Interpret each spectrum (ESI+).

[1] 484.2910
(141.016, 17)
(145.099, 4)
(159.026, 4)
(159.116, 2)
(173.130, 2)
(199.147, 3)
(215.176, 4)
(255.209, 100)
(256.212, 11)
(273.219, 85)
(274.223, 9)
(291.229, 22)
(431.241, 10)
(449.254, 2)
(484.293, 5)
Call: Tentative composition C25H42NO8+. The call may need more than this one scan. Retention 1785 s.

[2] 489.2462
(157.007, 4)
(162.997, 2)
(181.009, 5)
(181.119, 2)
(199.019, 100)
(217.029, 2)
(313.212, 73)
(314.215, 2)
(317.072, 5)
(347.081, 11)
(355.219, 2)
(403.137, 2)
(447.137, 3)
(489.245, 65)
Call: The ion is C25H38NaO8+. Another ion of the same compound would help confirm this. Retention 1785 s.

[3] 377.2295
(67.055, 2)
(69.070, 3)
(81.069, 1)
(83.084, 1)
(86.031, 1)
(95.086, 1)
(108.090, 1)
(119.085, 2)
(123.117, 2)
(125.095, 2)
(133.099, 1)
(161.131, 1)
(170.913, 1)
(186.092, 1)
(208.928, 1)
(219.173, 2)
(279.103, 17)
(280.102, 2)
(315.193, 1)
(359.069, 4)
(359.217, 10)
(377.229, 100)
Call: Tentative composition C20H34NaO5+. Retention 1802 s.

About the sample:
Species: Homo sapiens
MS platform: 6545 Q-TOF LC/MS
Study design: The study tests how chromatographic conditions affect compound identification in untargeted metabolomics of human samples. HILIC and reversed-phase LC were compared while varying injection volume, sample dilution, gradient length and iterative acquisition.
Study: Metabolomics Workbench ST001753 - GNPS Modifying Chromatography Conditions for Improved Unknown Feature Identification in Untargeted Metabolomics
Tags: GNPS
